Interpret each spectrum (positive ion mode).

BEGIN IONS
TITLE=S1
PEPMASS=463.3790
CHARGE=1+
57.0710 12 C4H9+
69.0709 20 C5H9+
71.0866 17 C5H11+
83.0865 15 C6H11+
137.0601 40 C8H9O2+
151.0759 16 C9H11O2+
167.0708 24 C9H11O3+
177.0915 43 C11H13O2+
179.0706 40 C10H11O3+
403.3578 32 C27H47O2+ loss of C2H4O2
417.3736 12 C28H49O2+ loss of CH2O2
427.3578 26 C29H47O2+ loss of 2 H2O
445.3686 100 C29H49O3+ loss of H2O
463.3796 40 C29H51O4+ (precursor)
END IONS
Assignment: Ion C29H51O4+, likely [M+H]+ of C29H50O4; structure open. Confidence 0.85. Eluted at 399 s.
Chance of each structure for C29H50O4 [M+H]+: CC1=C(C)C(=O)C2(CCC(C)(O)CCCC(C)CCCC(C)CCCC(C)C)OC2(C)C1=O: 0.12 | Alpha-Tocospiro A, CC(=O)C1(O)C(C)=C(C)C(=O)C12CCC(C)(CCCC(C)CCCC(C)CCCC(C)C)O2: 0.08 | CC1=C(CCC(C)(O)CCCC(C)CCCC(C)CCCC(C)C)C(=O)C2(C)OC2(C)C1=O: 0.08 | CC(=O)C12OC(C)(CCCC(C)CCCC(C)CCCC(C)C)CCC1(O)C(=O)C(C)=C2C: 0.06 | CC1=C(C)C(=O)C2(CCC(C)(CCCC(C)CCCC(C)CCCC(C)C)O2)C(C)(O)C1=O: 0.04 | something else: 0.62

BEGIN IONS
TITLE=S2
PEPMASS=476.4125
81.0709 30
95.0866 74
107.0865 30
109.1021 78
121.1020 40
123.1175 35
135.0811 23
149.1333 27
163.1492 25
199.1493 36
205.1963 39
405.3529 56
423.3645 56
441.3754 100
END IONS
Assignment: Small ions: 163.1492 C12H19+, 149.1333 C11H17+, 135.0811 C9H11O+, 123.1175 C9H15+, 121.1020 C9H13+, 109.1021 C8H13+, 107.0865 C8H11+. Eluted at 384 s.

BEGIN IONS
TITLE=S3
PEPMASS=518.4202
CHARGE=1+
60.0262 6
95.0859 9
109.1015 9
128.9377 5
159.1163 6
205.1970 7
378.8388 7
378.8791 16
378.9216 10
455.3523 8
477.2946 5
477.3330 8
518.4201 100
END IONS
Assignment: Best ion formula, uncertain: C32H56NO4+. A better scan would help confirm this. Eluted at 373 s.

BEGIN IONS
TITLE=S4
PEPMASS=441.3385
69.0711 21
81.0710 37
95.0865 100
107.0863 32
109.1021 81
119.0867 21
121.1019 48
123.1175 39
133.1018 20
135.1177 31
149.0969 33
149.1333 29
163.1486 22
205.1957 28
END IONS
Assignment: Small ions: 163.1486 C12H19+, 149.1333 C11H17+, 149.0969 C10H13O+, 135.1177 C10H15+, 133.1018 C10H13+, 123.1175 C9H15+, 121.1019 C9H13+, 109.1021 C8H13+, 107.0863 C8H11+. Eluted at 407 s.

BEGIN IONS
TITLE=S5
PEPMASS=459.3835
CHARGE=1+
69.0705 6 C5H9+
81.0704 5 C6H9+
95.0859 33 C7H11+
107.0858 11 C8H11+
109.1013 29 C8H13+
121.1013 15 C9H13+
123.1168 11 C9H15+
135.1166 14 C10H15+
137.1326 10 C10H17+
149.1331 21 C11H17+
161.1323 11 C12H17+
219.2111 13 C16H27+
427.3560 100
459.3838 24 C30H51O3+ (precursor)
END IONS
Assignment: Ion C30H51O3+, likely [M+H]+ of C30H50O3; structure open. Confidence 0.70. Eluted at 390 s.
Chance of each structure for C30H50O3 [M+H]+: COC(=O)CC1C(C)(C(C)=O)CCC2C1(C)CCC1(C)C3CC(C)(C)CCC3(C)CCC21C: 0.07 | COC(C)C1CCC2(C(=O)O)CCC3(C)C(CCC4C5(C)CCCC(C)(C)C5CCC43C)C12: 0.07 | CC(=O)C1(C)CCC2C(C)(CCC3(C)C4CC(C)(C)CCC4(C)CCC23C)C1CCC(=O)O: 0.04 | something else: 0.82

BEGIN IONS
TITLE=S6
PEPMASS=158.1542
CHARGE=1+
57.0710 4 C4H9+
58.0662 29 C3H8N+
81.0705 1 C6H9+ loss of C3H11NO
85.0657 3 C5H9O+ loss of C4H11N
102.0921 10 C5H12NO+ loss of C4H8
123.1174 6 C9H15+ loss of H2O + NH3
158.1544 100 C9H20NO+ (precursor)
END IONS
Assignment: [M+H]+ of C9H19NO, probably 2,2,6,6-Tetramethyl-4-piperidinol, CC1(C)CC(O)CC(C)(C)N1. Confidence 0.77. Eluted at 397 s.
Chance of each structure for C9H19NO [M+H]+: 2,2,6,6-Tetramethyl-4-piperidinol, CC1(C)CC(O)CC(C)(C)N1: 0.77 | something else: 0.23

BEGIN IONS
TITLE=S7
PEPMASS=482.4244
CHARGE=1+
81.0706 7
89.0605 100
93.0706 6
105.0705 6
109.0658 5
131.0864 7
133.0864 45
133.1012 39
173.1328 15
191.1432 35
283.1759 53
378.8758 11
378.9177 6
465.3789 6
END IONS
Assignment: Small ions: 173.1328 C13H17+, 133.1012 C10H13+, 133.0864 C6H13O3+, 131.0864 C10H11+, 109.0658 C7H9O+, 105.0705 C8H9+, 93.0706 C7H9+, 89.0605 C4H9O2+, 81.0706 C6H9+. Commonly read as 133.0864 (polyethylene glycol unit), 89.0605 (polyethylene glycol unit), though other structures fit. Eluted at 400 s.

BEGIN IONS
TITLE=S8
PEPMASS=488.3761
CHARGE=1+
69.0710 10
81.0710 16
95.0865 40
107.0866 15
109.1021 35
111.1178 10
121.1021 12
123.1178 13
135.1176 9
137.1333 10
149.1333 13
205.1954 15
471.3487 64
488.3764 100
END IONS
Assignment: Small ions: 149.1333 C11H17+, 137.1333 C10H17+, 135.1176 C10H15+, 123.1178 C9H15+, 121.1021 C9H13+, 111.1178 C8H15+, 109.1021 C8H13+. Eluted at 364 s.

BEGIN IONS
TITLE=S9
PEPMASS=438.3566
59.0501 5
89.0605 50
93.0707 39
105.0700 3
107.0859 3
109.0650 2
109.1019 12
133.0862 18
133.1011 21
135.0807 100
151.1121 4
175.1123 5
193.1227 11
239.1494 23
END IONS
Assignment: Small ions: 135.0807 C9H11O+, 133.1011 C10H13+, 133.0862 C6H13O3+, 109.1019 C8H13+, 93.0707 C7H9+, 89.0605 C4H9O2+. Commonly read as 133.0862 (polyethylene glycol unit), 89.0605 (polyethylene glycol unit), though other structures fit. Eluted at 396 s.

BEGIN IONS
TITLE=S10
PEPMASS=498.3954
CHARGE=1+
81.0709 18 C6H9+
95.0863 53 C7H11+
107.0863 20 C8H11+
109.1020 22 C8H13+
121.1019 15 C9H13+
147.1174 14 C11H15+
163.1485 16 C12H19+
189.1644 60 C14H21+
191.1800 24 C14H23+
203.1800 24 C15H23+
235.1697 23 C15H23O2+
411.3634 100 C29H47O+ loss of C3H5NO2
439.3585 14 C30H47O2+ loss of C2H5NO
457.3696 36 C30H49O3+ loss of C2H3N
END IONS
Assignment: Best ion formula, uncertain: C32H52NO3+. Confidence 0.54. Eluted at 372 s.

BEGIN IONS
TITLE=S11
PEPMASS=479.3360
69.0707 10 C5H9+
81.0706 10 C6H9+
95.0861 7 C7H11+
97.1021 6 C7H13+
123.0785 7 C6H12NaO+
139.0757 18 C8H11O2+
151.0763 6 C9H11O2+
165.0555 6 C9H9O3+
177.0914 29 C11H13O2+
179.0695 7
205.1216 6 C11H18NaO2+
207.0997 100 C10H16NaO3+
443.3512 10
461.3635 35
END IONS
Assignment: Best ion formula, uncertain: C26H48NaO6+. A better scan would help confirm this. Confidence 0.62. Eluted at 369 s.

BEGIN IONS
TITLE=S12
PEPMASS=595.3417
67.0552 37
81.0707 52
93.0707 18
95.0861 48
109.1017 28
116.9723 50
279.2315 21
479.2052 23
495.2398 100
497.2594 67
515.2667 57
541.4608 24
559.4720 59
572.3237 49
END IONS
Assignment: Small ions: 109.1017 C8H13+, 95.0861 C7H11+, 93.0707 C7H9+, 81.0707 C6H9+. Eluted at 372 s.

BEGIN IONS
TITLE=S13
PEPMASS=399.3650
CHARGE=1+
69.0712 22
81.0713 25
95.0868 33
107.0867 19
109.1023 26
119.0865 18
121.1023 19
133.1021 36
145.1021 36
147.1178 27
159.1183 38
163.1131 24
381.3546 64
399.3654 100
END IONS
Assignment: Neutral losses: H2O to 381.3546. Small ions: 147.1178 C11H15+, 145.1021 C11H13+, 133.1021 C10H13+, 119.0865 C9H11+. Eluted at 413 s.

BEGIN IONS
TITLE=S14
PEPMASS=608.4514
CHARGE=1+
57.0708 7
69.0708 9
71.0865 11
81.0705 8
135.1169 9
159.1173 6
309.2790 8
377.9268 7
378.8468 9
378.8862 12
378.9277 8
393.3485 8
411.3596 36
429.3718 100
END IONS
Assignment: Best ion formula, uncertain: C35H62NO7+. Eluted at 393 s.

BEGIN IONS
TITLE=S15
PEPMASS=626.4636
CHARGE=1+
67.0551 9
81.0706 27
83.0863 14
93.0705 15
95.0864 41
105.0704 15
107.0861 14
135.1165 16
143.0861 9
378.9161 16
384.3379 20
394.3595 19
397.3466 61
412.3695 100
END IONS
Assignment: Best ion formula, uncertain: C35H64NO8+. Eluted at 395 s.

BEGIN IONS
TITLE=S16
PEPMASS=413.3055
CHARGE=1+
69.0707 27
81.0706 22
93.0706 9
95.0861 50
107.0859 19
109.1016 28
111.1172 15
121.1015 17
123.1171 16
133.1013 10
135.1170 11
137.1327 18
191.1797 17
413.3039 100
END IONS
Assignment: Small ions: 137.1327 C10H17+, 135.1170 C10H15+, 133.1013 C10H13+, 123.1171 C9H15+, 121.1015 C9H13+, 111.1172 C8H15+, 109.1016 C8H13+, 107.0859 C8H11+, 95.0861 C7H11+, 93.0706 C7H9+, 81.0706 C6H9+. Eluted at 361 s.

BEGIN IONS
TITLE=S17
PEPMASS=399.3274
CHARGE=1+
69.0712 6
81.0710 9 C6H9+
95.0866 19 C7H11+
109.1023 15 C8H13+
121.1021 7 C9H13+
123.1176 9 C9H15+
135.0812 11 C9H11O+
135.1174 8 C10H15+
149.1335 7 C11H17+
151.1124 8 C10H15O+
163.1129 11 C11H15O+
163.1489 7 C12H19+
181.1233 31 C11H17O2+
399.3280 100 C27H43O2+ (precursor)
END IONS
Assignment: Best ion formula, uncertain: C27H43O2+. Confidence 0.80. Eluted at 405 s.

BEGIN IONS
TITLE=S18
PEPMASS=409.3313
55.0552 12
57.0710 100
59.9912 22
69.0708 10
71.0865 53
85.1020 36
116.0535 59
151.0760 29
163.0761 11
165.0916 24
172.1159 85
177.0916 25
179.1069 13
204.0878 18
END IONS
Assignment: Small ions: 151.0760 C9H11O2+, 85.1020 C6H13+. Eluted at 398 s.

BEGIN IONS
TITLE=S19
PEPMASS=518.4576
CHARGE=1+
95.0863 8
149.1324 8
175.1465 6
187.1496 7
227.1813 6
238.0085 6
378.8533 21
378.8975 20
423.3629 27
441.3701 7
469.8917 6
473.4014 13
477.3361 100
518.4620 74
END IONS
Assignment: Neutral losses: C2H7N to 473.4014. Small ions: 149.1324 C11H17+, 95.0863 C7H11+. Eluted at 397 s.

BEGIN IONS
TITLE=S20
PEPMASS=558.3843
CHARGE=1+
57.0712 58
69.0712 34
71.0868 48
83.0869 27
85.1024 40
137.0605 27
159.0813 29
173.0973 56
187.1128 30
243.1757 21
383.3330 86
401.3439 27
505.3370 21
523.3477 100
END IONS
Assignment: Neutral losses: H2O + NH3 to 523.3477. Small ions: 137.0605 C8H9O2+. Eluted at 405 s.

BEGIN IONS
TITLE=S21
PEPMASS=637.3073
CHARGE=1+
57.0710 36 C4H9+
83.0501 37 C5H7O+
91.0552 6 C7H7+
141.0698 7 C11H9+
147.1173 28 C11H15+
163.0160 6 C5H8O4P+
227.0475 6 C10H12O4P+
239.0473 10 C11H12O4P+
337.0245 65 C11H15O8P2+
393.0872 24 C15H23O8P2+
469.1184 13 C21H27O8P2+
525.1818 44 C25H35O8P2+
581.2445 82 C29H43O8P2+ loss of C4H8
637.3073 100 C33H51O8P2+ (precursor)
END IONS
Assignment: Best ion formula, uncertain: C33H51O8P2+. Confidence 0.66. Eluted at 363 s.
Chance of each structure for C33H50O8P2 [M+H]+: CC(C)(C)c1ccc(OP2(=O)OCC3(CO2)COP(=O)(Oc2ccc(C(C)(C)C)cc2C(C)(C)C)OC3)c(C(C)(C)C)c1: 0.49 | something else: 0.51

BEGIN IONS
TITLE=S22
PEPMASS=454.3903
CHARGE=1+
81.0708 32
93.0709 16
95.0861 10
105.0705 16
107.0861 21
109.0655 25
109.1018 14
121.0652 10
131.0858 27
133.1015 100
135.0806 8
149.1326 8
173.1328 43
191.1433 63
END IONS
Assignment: Candidate ion formulas, none certain: C27H52NO4+ 0.66. Assuming C27H52NO4+: fragments: 191.1433 C13H19O+, 173.1328 C13H17+, 149.1326 C11H17+, 135.0806 C9H11O+, 133.1015 C10H13+, 131.0858 C10H11+, 121.0652 C8H9O+, 109.1018 C8H13+, 109.0655 C7H9O+, 107.0861 C8H11+, 105.0705 C8H9+, 95.0861 C7H11+, 93.0709 C7H9+, 81.0708 C6H9+. Eluted at 399 s.

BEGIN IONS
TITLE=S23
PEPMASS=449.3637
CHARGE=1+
69.0709 10 C5H9+
83.0864 11 C6H11+
93.0709 24 C7H9+
95.0865 19 C7H11+
97.1020 9 C7H13+
111.0813 16 C7H11O+
139.0758 26 C8H11O2+
153.0917 11 C9H13O2+
167.1074 12 C10H15O2+
181.1231 7 C11H17O2+
195.1382 8 C12H19O2+
378.8788 6
403.3578 20 C27H47O2+ loss of CH2O2
449.3641 100 C28H49O4+ (precursor)
END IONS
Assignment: Best ion formula, uncertain: C28H49O4+. A better scan would help confirm this. Confidence 0.73. Eluted at 408 s.

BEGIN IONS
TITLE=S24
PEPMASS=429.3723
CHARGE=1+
69.0709 54 C5H9+
81.0706 62 C6H9+
95.0863 92 C7H11+
107.0859 42 C8H11+
109.1018 62 C8H13+
121.1017 58 C9H13+
123.1173 42 C9H15+
135.1168 41 C10H15+
147.1173 61 C11H15+
157.1015 40 C12H13+
159.1172 40 C12H15+
393.3525 50 C29H45+ loss of 2 H2O
411.3696 100
429.3744 73 C29H49O2+ (precursor)
END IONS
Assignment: Ion C29H49O2+, likely [M+H]+ of C29H48O2; structure open. Confidence 0.84. Eluted at 389 s.
Chance of each structure for C29H48O2 [M+H]+: CCC(CCC(C)C1CCC2C3C(=O)C=C4CC(O)CCC4(C)C3CCC12C)C(C)C: 0.12 | 6alpha-hydroxystigmast-4-en-3-one, CCC(CCC(C)C1CCC2C3CC(O)C4=CC(=O)CCC4(C)C3CCC12C)C(C)C: 0.10 | CCC(CCC(C)C1CCC2C3C(C=O)=C4CC(O)CCC4(C)C3CCC12C)C(C)C: 0.05 | something else: 0.73

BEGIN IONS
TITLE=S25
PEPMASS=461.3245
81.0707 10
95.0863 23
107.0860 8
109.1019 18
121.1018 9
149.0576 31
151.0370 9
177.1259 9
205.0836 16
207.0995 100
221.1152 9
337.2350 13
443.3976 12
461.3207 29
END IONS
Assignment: Small ions: 121.1018 C9H13+, 109.1019 C8H13+, 107.0860 C8H11+, 95.0863 C7H11+, 81.0707 C6H9+. Eluted at 398 s.

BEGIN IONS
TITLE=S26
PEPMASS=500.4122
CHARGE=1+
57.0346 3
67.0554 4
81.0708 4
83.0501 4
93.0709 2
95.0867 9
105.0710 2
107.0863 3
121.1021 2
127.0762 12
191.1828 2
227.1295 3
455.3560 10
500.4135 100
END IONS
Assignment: Neutral losses: C2H7N to 455.3560. Small ions: 127.0762 C7H11O2+, 121.1021 C9H13+, 107.0863 C8H11+. Eluted at 405 s.

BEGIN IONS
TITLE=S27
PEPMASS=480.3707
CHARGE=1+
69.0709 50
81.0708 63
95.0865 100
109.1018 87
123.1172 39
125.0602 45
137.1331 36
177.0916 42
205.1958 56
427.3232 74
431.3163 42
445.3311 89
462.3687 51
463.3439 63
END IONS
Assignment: Small ions: 137.1331 C10H17+, 125.0602 C7H9O2+, 123.1172 C9H15+, 109.1018 C8H13+, 81.0708 C6H9+. Eluted at 365 s.

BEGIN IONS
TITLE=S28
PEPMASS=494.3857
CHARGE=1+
67.0551 19 C5H7+
69.0707 14 C5H9+
81.0706 45 C6H9+
95.0860 21 C7H11+
107.0859 13 C8H11+
137.1334 15 C10H17+
139.0754 37 C8H11O2+
151.0758 21 C9H11O2+
177.0915 56 C11H13O2+
197.1173 81 C11H17O3+
198.1211 72
441.3362 15 C29H45O3+ loss of 2 H2O + NH3
459.3460 100
477.3583 58 C29H49O5+ loss of NH3
END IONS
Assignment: Best ion formula, uncertain: C29H52NO5+. Confidence 0.69. Eluted at 374 s.

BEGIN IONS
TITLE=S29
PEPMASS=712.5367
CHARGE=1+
67.0550 39 C5H7+
81.0706 28 C6H9+
82.0659 25 C5H8N+
95.0861 21 C7H11+
109.1017 22 C8H13+
131.0854 17 C10H11+
145.1018 16 C11H13+
243.2115 34 C18H27+
260.2377 100 C18H30N+
272.2584 15 C16H34NO2+
278.2475 18
514.4602 24
532.4742 58 C34H62NO3+
694.5223 55
END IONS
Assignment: A weak lead: HexCer 34:3;O3, C40H73NO9, [M+H]+. Confidence 0.59. Eluted at 395 s.

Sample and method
Organism: Euonymus indicus
Acquired on: Q Exactive
Extract: ethyl acetate (100%)
Method: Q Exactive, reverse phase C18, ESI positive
Material: leaves
Title: sdiv ecometabolomics toydataset
Tags: ecometabolomics
